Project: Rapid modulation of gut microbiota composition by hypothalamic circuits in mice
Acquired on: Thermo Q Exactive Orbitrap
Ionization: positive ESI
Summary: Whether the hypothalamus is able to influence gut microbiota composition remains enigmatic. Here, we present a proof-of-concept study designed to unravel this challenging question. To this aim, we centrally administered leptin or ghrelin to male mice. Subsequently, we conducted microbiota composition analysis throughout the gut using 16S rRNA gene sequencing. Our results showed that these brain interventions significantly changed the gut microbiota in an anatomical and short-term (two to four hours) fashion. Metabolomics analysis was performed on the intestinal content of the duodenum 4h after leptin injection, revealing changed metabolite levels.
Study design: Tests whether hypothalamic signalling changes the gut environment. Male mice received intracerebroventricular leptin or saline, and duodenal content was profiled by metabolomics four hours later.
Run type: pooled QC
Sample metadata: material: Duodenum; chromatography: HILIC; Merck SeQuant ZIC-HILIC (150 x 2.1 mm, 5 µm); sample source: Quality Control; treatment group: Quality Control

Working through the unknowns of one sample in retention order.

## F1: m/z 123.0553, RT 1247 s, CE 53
53.0392 (56, C4H5+), 78.9921 (43), 80.0496 (383, C5H6N+), 95.0609 (94, C5H7N2+), 96.0449 (97, C5H6NO+), 123.0554 (999, precursor)
ID: Likely Nicotinamide, NC(=O)c1cccnc1 (C6H6N2O, [M+H]+). Class: Pyridines and derivatives. Confidence 0.88.
Possible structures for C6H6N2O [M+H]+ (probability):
- 0.88 Nicotinamide, NC(=O)c1cccnc1
- 0.04 Isonicotinamide, NC(=O)c1ccncc1
- 0.08 something else

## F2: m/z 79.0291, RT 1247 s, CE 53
51.7219 (52), 52.0186 (999, C3H2N+), 59.7192 (55), 79.0294 (135, precursor)
ID: The ion is C4H3N2+. A better scan would help confirm this. Confidence 0.92.
Possible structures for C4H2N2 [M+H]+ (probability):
- 0.10 fumaronitrile, N#CC=CC#N
- 0.04 2,6-diazabicyclo[2.2.0]hexa-1(6),2,4-triene, c1nc2ncc1-2
- 0.86 something else

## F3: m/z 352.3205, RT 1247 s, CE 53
55.0547 (76, C4H7+), 56.0498 (60, C3H6N+), 67.0544 (230, C5H7+), 69.0698 (68, C5H9+), 70.0561 (68), 70.0654 (95, C4H8N+), 72.0808 (872, C4H10N+), 81.0700 (176, C6H9+), 90.0914 (177, C4H12NO+), 95.0855 (110, C7H11+), 265.7759 (62), 266.8188 (62), 280.1915 (67), 352.3210 (999, precursor)
ID: [M+H]+ of C22H41NO2; a weak lead is 2-(dimethylamino)ethyl (9Z,12Z)-octadeca-9,12-dienoate, CCCCCC=CCC=CCCCCCCCC(=O)OCCN(C)C or something close to it. Confidence 0.55.
Possible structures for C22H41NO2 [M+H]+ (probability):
- 0.55 2-(dimethylamino)ethyl (9Z,12Z)-octadeca-9,12-dienoate, CCCCCC=CCC=CCCCCCCCC(=O)OCCN(C)C
- 0.05 N-(1-hydroxybutan-2-yl)octadeca-9,12-dienamide, CCCCCC=CCC=CCCCCCCCC(=O)NC(CC)CO
- 0.40 something else

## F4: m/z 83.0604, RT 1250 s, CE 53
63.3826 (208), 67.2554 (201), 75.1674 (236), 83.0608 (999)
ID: The ion is C4H7N2+. A better scan would help confirm this.

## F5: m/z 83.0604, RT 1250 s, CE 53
56.0499 (999, C3H6N+), 64.6523 (648)
ID: Likely formula C4H6N2 ([M+H]+, ion C4H7N2+). A better scan would help confirm this. Confidence 0.90.
Possible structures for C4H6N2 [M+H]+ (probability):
- 0.19 Fomepizole, Cc1cn[nH]c1
- 0.06 1-Methylimidazole, Cn1ccnc1
- 0.75 something else

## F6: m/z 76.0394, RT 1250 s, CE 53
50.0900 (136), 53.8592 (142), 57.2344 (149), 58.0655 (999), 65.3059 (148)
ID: The ion is C2H6NO2+. A better scan would help confirm this. Some main peaks are unassigned, so the spectrum may be mixed.

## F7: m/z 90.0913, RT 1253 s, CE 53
56.0500 (30), 57.0576 (25), 70.0653 (106), 72.0809 (999, C4H10N+), 90.0914 (587, precursor)
ID: Likely Dimethylethanolamine, CN(C)CCO (C4H11NO, [M+H]+). Confidence 0.77.
Possible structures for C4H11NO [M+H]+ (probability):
- 0.77 Dimethylethanolamine, CN(C)CCO
- 0.23 something else

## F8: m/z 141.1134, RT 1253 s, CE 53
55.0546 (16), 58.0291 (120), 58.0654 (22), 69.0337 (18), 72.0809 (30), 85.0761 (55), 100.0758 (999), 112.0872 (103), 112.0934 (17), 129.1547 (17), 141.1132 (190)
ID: The ion is C6H13N4+.

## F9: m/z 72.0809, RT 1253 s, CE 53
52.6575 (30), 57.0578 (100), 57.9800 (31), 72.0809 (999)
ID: The ion is C4H10N+. A better scan would help confirm this. Confidence 0.98.
Possible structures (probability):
- 0.29 Dimethylethanolamine, CN(C)CCO as [M+H-H2O]+
- 0.03 N-ethenylethanamine, C=CNCC as [M+H]+
- 0.68 something else

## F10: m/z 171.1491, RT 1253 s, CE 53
55.0546 (478, C4H7+), 56.0370 (107), 72.0445 (999, C3H6NO+), 83.0859 (187, C6H11+), 84.0444 (354, C4H6NO+), 89.0712 (557, C3H9N2O+), 92.0010 (239), 130.0496 (145), 130.0859 (121), 171.1491 (654, precursor)
ID: Tentatively 3-Cyclohexyl-1,1-dimethylurea, CN(C)C(=O)NC1CCCCC1 (C9H18N2O, [M+H]+). Confidence 0.60.
Possible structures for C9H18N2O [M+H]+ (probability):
- 0.60 3-Cyclohexyl-1,1-dimethylurea, CN(C)C(=O)NC1CCCCC1
- 0.10 N,N,4,4,6-pentamethyl-5,6-dihydro-1,3-oxazin-2-amine, CC1CC(C)(C)N=C(N(C)C)O1
- 0.30 something else

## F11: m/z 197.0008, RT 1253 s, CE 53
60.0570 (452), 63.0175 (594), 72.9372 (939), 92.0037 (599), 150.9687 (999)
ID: Reads as inorganic or metal-containing ion. A better scan would help confirm this. Confidence 0.78.

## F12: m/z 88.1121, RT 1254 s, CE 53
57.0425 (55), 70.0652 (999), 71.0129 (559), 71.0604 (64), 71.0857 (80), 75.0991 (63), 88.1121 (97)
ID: The ion is C5H14N+. The spectrum may be mixed.

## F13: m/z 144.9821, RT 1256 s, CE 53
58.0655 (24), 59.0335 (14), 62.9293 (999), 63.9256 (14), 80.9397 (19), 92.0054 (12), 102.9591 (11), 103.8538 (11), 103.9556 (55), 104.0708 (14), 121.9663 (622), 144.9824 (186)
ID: Reads as inorganic or metal-containing ion. Confidence 0.80.

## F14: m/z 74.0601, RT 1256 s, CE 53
56.0498 (952, C3H6N+), 57.0338 (311, C3H5O+), 57.0449 (284), 57.0703 (763), 71.4313 (93), 74.0602 (999, precursor)
ID: Likely formula C3H7NO ([M+H]+, ion C3H8NO+). Confidence 0.90. The spectrum may be mixed.
Possible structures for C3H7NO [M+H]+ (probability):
- 0.42 Aminoacetone, CC(=O)CN
- 0.06 Acetone oxime, CC(C)=NO
- 0.03 N-Methylacetamide, CNC(C)=O
- 0.03 3-Aminopropanal, NCCC=O
- 0.46 something else

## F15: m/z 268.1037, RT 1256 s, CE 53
63.9139 (23), 92.0044 (39), 94.0402 (52, C4H4N3+), 100.0540 (28), 119.0355 (159, C5H3N4+), 136.0619 (999, C5H6N5+ protonated adenine), 137.0467 (61, C5H5N4O+), 268.1043 (124, precursor)
ID: Likely Adenosine, Nc1ncnc2c1ncn2C1OC(CO)C(O)C1O (C10H13N5O4, [M+H]+). Class: Purine nucleosides. Confidence 0.84.
Possible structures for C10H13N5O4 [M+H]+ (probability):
- 0.84 Adenosine, Nc1ncnc2c1ncn2C1OC(CO)C(O)C1O
- 0.16 something else
